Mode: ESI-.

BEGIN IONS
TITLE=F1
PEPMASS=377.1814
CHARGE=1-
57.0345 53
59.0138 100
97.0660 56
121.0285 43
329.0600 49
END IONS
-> Ion formula probably C17H29O9-. Retention 10.8 min. Energy setting: 30.

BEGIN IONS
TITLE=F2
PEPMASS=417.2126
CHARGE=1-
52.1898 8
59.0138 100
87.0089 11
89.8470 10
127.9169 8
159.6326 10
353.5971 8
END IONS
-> Ion formula probably C20H33O9-. The spectrum may be mixed. Retention 10.8 min. Energy setting: 30.

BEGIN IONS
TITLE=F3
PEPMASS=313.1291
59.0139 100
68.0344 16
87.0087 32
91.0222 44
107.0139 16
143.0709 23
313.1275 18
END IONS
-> Ion formula probably C15H21O7-. A better scan would help confirm this. The spectrum may be mixed. Retention 10.8 min. Energy setting: 30.

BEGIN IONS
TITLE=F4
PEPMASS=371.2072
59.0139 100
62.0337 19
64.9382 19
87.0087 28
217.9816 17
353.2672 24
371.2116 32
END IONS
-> Ion formula C19H31O7-; adduct and structure open. A better scan would help confirm this. The spectrum may be mixed. Retention 10.8 min. Energy setting: 30.

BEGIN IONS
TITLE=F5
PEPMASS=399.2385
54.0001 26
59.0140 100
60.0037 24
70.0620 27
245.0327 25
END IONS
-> Ion formula C21H35O7-; adduct and structure open. Some main peaks are unassigned, so the spectrum may be mixed. The spectrum may be mixed. Retention 10.8 min. Energy setting: 30.

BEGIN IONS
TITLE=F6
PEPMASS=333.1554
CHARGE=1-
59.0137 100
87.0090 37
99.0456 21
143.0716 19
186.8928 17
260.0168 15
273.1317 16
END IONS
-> Ion formula C15H25O8-; adduct and structure open. A better scan would help confirm this. Retention 10.8 min. Energy setting: 30.

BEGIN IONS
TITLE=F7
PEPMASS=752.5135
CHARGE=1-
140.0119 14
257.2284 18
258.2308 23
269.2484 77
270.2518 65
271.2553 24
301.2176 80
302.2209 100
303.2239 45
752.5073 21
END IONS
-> Ion formula probably C42H73NO8P-. The selected precursor is its M+2 isotope peak. Retention 10.8 min. Energy setting: 30.

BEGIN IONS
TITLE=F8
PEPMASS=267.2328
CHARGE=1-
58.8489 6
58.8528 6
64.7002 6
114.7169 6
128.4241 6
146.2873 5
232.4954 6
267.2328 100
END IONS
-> Ion formula probably C17H31O2-. Another ion of the same compound would help confirm this. Retention 10.8 min. Energy setting: 30.

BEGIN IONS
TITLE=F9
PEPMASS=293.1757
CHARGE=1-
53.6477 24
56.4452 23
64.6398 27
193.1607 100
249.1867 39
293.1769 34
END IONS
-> Precursor loses CO2 to 249.1867. Ion C17H25O4-, likely [M-H]- of C17H26O4; structure open. A better scan would help confirm this. Retention 10.8 min. Energy setting: 30.

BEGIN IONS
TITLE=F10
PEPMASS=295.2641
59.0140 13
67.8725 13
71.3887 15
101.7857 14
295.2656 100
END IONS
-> Ion formula C19H35O2-; adduct and structure open. Another ion of the same compound would help confirm this. The spectrum may be mixed. Retention 10.8 min. Energy setting: 30.

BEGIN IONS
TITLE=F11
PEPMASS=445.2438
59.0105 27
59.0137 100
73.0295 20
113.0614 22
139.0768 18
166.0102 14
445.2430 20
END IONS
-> Ion formula probably C22H37O9-. A better scan would help confirm this. The spectrum may be mixed. Retention 10.8 min. Energy setting: 30.

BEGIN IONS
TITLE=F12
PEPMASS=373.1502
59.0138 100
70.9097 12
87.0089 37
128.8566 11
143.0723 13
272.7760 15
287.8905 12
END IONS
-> Ion formula C17H25O9-; adduct and structure open. A better scan would help confirm this. The spectrum may be mixed. Retention 10.8 min. Energy setting: 30.

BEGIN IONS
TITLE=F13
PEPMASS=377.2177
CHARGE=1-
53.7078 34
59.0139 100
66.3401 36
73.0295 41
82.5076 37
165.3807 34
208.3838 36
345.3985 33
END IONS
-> Ion formula C18H33O8-; adduct and structure open. Some main peaks are unassigned, so the spectrum may be mixed. The spectrum may be mixed. Retention 10.9 min. Energy setting: 30.

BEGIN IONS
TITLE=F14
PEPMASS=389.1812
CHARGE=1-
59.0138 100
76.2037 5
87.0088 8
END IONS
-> Ion formula probably C18H29O9-. The spectrum may be mixed. Retention 10.9 min. Energy setting: 30.

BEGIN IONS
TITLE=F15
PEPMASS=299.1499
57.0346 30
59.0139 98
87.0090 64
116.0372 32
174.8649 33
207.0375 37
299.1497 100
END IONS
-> Ion formula C15H23O6-; adduct and structure open. A better scan would help confirm this. The spectrum may be mixed. Retention 10.9 min. Energy setting: 30.

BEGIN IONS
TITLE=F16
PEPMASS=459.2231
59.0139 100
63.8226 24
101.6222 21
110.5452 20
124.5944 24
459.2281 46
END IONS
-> Ion formula probably C22H35O10-. A better scan would help confirm this. The spectrum may be mixed. Retention 10.9 min. Energy setting: 30.

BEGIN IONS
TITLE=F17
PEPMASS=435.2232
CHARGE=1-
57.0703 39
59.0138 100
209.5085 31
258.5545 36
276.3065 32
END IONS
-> Fragments: 59.0138 C2H3O2-, 57.0703 C4H9-. Ion formula probably C20H35O10-. Retention 10.9 min. Energy setting: 30.

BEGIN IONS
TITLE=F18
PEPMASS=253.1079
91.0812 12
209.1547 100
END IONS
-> Ion formula probably C13H17O5-. Another ion of the same compound would help confirm this. The spectrum may be mixed. Retention 10.9 min. Energy setting: 30.

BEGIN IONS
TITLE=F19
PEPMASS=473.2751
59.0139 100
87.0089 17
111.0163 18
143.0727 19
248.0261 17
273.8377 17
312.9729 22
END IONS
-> Candidate ion formulas, none certain: C24H41O9- (51% of fragment height). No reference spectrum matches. The spectrum may be mixed. Retention 10.9 min. Energy setting: 30.

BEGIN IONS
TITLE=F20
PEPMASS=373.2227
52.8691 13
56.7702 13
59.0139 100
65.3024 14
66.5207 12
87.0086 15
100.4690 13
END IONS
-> Assigned ions: 87.0086 C3H3O3-, 59.0139 C2H3O2-. Ion formula probably C19H33O7-. The spectrum may be mixed. Retention 10.9 min. Energy setting: 30.

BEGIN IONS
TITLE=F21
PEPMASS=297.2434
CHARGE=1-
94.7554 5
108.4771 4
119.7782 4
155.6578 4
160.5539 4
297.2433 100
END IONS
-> Ion formula C18H33O3-; adduct and structure open. A better scan would help confirm this. Retention 10.9 min. Energy setting: 30.

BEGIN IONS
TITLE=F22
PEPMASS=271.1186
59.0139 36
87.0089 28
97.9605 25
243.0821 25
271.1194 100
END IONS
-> Ion formula probably C13H19O6-. Retention 10.9 min. Energy setting: 30.

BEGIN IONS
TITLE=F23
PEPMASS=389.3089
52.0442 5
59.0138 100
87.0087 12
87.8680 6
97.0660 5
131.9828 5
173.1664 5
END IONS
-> Candidate ion formulas, none certain: C22H45O3S- (63% of fragment height). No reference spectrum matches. The spectrum may be mixed. Retention 10.9 min. Energy setting: 30.

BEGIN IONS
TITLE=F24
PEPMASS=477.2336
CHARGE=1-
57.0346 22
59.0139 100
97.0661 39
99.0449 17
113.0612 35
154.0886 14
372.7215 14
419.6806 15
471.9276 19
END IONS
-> Fragments: 113.0612 C6H9O2-, 97.0661 C6H9O-, 59.0139 C2H3O2-. Ion formula probably C22H37O11-. The spectrum may be mixed. Retention 10.9 min. Energy setting: 30.

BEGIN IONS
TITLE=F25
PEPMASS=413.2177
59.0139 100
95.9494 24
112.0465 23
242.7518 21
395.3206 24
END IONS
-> Ion formula probably C21H33O8-. The spectrum may be mixed. Retention 10.9 min. Energy setting: 30.

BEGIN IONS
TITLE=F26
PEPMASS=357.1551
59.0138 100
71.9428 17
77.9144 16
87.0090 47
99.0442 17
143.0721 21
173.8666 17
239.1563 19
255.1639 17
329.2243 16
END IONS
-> Ion formula C17H25O8-; adduct and structure open. A better scan would help confirm this. The spectrum may be mixed. Retention 10.9 min. Energy setting: 30.

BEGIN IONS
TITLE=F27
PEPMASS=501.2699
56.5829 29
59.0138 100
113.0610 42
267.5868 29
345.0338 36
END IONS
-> Ion formula probably C25H41O10-. Another ion of the same compound would help confirm this. The spectrum may be mixed. Retention 10.9 min. Energy setting: 30.

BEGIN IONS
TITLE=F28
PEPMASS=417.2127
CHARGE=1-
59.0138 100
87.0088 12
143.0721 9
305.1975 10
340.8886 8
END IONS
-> Ion formula probably C20H33O9-. Retention 10.9 min. Energy setting: 30.

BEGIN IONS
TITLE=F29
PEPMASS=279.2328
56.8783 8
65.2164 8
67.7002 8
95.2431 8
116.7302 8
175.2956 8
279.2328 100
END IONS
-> Ion formula probably C18H31O2-. A better scan would help confirm this. Retention 10.9 min. Energy setting: 30.

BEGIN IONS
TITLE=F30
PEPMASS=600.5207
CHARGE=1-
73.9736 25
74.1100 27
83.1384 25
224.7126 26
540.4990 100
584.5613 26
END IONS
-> Precursor loses C2H4O2 to 540.4990. Probably Cer 33:0;O3, C33H67NO4, as [M+CH3COO]-. Some main peaks are unassigned, so the spectrum may be mixed. Retention 10.9 min. Energy setting: 30.

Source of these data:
Source: Caenorhabditis elegans
Mass spectrometer: Thermo Orbitrap ID-X Tribrid
Preparation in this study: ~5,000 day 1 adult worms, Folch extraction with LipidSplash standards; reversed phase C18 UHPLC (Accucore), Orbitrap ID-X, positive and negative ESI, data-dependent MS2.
Sample: genotype: osm-8(dr170) ptr-23(dr180) double mutant; material: whole worms (day 1 adults); medium: NGM plates with OP50, 51 mM NaCl; time: day 1 adult; method: negative mode lipidomics, C18
Dataset: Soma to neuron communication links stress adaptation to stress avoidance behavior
